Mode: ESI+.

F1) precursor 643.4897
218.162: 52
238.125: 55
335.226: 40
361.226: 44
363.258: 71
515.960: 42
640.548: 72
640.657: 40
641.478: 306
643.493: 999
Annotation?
Best ion formula, uncertain: C38H68NaO6+. A better scan would help confirm this. Elutes at 750 s.

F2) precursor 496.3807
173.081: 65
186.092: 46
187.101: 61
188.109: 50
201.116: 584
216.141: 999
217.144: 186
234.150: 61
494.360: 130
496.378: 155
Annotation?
Likely formula C32H49NO3 ([M+H]+, ion C32H50NO3+). Elutes at 740 s.
Fragment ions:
186.092 C12H12NO+
188.109 C12H14NO+
216.141 C14H18NO+
234.150 C14H20NO2+
496.378 C32H50NO3+ precursor

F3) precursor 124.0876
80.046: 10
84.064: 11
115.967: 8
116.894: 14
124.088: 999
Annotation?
Best ion formula, uncertain: C6H10N3+. A better scan would help confirm this. Elutes at 772 s.

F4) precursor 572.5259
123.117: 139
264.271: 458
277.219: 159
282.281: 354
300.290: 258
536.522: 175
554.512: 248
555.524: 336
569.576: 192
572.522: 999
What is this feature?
Tentative formulas, best first: C34H70NO5+ (score 0.92, explains 55%). Under C34H70NO5+: peaks explained: 300.290 C18H38NO2+, 282.281 C18H36NO+, 277.219 C18H29O2+, 264.271 C18H34N+, 123.117 C9H15+. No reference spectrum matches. Elutes at 770 s.

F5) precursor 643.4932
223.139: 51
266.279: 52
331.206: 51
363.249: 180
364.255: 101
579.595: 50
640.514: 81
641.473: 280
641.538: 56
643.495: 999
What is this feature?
Best ion formula, uncertain: C38H68NaO6+. A better scan would help confirm this. Elutes at 781 s.

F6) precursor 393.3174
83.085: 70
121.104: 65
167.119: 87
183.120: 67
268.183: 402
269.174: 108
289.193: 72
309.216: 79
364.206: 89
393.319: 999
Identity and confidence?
Best ion formula, uncertain: C28H41O+. A better scan would help confirm this. Elutes at 748 s.

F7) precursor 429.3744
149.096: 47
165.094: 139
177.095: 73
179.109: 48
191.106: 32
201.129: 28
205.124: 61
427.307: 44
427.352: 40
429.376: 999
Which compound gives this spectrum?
Composition C29H49O2+; not identified further. Elutes at 761 s.

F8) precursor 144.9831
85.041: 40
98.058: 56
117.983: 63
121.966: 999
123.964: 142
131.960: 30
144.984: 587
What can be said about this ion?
Likely inorganic or metal-containing ion. Elutes at 775 s.

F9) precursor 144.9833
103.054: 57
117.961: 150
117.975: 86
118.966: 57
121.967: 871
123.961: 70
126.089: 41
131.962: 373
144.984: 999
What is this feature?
Likely inorganic or metal-containing ion. Elutes at 774 s.

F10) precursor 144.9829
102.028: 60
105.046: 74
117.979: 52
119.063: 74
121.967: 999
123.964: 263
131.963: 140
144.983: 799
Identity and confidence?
Likely inorganic or metal-containing ion. Elutes at 773 s.

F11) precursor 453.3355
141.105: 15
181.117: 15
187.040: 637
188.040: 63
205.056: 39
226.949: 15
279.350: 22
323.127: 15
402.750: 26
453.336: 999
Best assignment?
Best ion formula, uncertain: C30H45O3+. A better scan would help confirm this. Elutes at 772 s.
Fragment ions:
187.040 C11H7O3+
453.336 C30H45O3+ precursor

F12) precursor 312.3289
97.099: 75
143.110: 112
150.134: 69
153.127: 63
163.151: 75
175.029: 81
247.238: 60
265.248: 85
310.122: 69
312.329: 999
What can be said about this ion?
Best ion formula, uncertain: C20H42NO+. A better scan would help confirm this. Elutes at 739 s.

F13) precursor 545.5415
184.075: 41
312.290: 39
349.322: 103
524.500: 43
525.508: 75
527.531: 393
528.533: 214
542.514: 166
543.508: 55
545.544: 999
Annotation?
Precursor loses H2O to 527.531. Formula: undetermined. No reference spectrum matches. Elutes at 772 s.

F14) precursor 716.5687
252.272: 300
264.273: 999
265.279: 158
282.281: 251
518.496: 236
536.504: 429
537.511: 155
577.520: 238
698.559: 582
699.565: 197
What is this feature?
Composition C40H78NO9+; not identified further. Elutes at 739 s.
Fragment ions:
252.272 C17H34N+
282.281 C18H36NO+
518.496 C34H64NO2+ (C6H14O7 lost)
536.504 C34H66NO3+ (C6H12O6 lost)
577.520 C37H69O4+ (C3H9NO5 lost)
698.559 C40H76NO8+ (H2O lost)

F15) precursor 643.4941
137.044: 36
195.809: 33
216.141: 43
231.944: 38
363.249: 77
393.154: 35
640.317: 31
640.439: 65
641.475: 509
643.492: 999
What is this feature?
Best ion formula, uncertain: C38H68NaO6+. A better scan would help confirm this. Elutes at 747 s.

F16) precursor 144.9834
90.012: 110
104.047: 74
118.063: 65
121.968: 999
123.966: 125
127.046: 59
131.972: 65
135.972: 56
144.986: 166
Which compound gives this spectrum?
Best ion formula, uncertain: C5H2N2NaS+. A better scan would help confirm this. Some main peaks are unassigned, so the spectrum may be mixed. Elutes at 743 s.

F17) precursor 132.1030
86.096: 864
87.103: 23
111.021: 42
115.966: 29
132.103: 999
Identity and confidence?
Tentatively Leucine, CC(C)CC(N)C(=O)O or a related isomer (C6H13NO2, [M+H]+). Elutes at 768 s.
Fragment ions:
86.096 C5H12N+ (CH2O2 lost)
132.103 C6H14NO2+ precursor
Ranked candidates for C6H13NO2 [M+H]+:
0.64 Leucine, CC(C)CC(N)C(=O)O
0.06 Isoleucine, CCC(C)C(N)C(=O)O
0.30 other

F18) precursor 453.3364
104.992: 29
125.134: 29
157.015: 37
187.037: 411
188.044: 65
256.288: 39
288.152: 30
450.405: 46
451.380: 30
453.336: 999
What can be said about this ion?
Best ion formula, uncertain: C30H45O3+. A better scan would help confirm this. Elutes at 771 s.

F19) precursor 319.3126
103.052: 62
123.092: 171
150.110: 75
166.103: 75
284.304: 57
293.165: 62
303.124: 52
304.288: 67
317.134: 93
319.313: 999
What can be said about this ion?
Best ion formula, uncertain: C21H39N2+. A better scan would help confirm this. Elutes at 741 s.

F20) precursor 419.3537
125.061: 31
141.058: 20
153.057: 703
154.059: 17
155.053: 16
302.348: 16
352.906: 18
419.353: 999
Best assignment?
Best ion formula, uncertain: C27H47O3+. A better scan would help confirm this. Elutes at 748 s.

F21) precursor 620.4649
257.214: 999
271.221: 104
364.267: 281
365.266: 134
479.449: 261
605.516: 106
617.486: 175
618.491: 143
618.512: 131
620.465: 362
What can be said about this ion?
Best ion formula, uncertain: C33H67NO7P+. Elutes at 739 s.
Fragment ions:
257.214 C15H29O3+
479.449 C31H59O3+ (C2H8NO4P lost)
620.465 C33H67NO7P+ precursor

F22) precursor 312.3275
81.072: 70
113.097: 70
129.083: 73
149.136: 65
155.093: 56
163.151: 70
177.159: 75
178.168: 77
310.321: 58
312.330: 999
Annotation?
Best ion formula, uncertain: C20H42NO+. A better scan would help confirm this. Elutes at 738 s.

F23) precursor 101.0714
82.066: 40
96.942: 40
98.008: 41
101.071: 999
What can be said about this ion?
Best ion formula, uncertain: C4H9N2O+. Elutes at 746 s.

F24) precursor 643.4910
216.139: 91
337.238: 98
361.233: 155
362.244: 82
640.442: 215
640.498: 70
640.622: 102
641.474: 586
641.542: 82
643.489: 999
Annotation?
Best ion formula, uncertain: C38H68NaO6+. A better scan would help confirm this. Elutes at 753 s.

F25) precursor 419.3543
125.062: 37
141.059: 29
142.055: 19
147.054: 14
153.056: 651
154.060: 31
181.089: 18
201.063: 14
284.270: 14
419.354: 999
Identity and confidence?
Best ion formula, uncertain: C27H47O3+. A better scan would help confirm this. Elutes at 747 s.
Fragment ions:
153.056 C8H9O3+
419.354 C27H47O3+ precursor

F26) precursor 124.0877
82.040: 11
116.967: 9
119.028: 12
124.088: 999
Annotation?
Best ion formula, uncertain: C6H10N3+. A better scan would help confirm this. Elutes at 774 s.

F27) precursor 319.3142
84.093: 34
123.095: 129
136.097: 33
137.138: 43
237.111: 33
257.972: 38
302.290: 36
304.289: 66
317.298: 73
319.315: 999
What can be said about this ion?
Best ion formula, uncertain: C21H39N2+. A better scan would help confirm this. Elutes at 738 s.

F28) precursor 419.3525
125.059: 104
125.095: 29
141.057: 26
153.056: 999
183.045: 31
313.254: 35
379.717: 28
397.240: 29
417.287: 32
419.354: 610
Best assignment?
Best ion formula, uncertain: C27H47O3+. A better scan would help confirm this. Elutes at 746 s.
Fragment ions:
153.056 C8H9O3+
419.354 C27H47O3+ precursor

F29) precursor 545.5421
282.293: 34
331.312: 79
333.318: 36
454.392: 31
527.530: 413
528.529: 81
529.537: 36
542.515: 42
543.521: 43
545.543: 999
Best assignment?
Precursor loses H2O to 527.530. Tentative formulas, best first: C36H69N2O+ (score 0.71, explains 39%). The first would be C36H68N2O as [M+H]+. Under C36H69N2O+: fragments: 527.530 C36H67N2+, 333.318 C23H41O+, 331.312 C22H39N2+. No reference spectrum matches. Elutes at 777 s.

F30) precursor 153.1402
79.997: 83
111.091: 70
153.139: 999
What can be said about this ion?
Best ion formula, uncertain: C9H17N2+. A better scan would help confirm this. Elutes at 762 s.

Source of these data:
Organism or sample type: Mus musculus
MS platform: maXis
Study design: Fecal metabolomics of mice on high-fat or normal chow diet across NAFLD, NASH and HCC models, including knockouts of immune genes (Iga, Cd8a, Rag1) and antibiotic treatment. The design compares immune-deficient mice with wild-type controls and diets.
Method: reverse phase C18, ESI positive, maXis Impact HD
Time: 11 months
Extract: ethanol-water (9:1)
Antibiotics: none
Genotype: Cd8a knockout
Strain: C57Bl/6
Health: NASH, adenomas, CD8KO
Treatment: normal chow diet
Material: feces
Title: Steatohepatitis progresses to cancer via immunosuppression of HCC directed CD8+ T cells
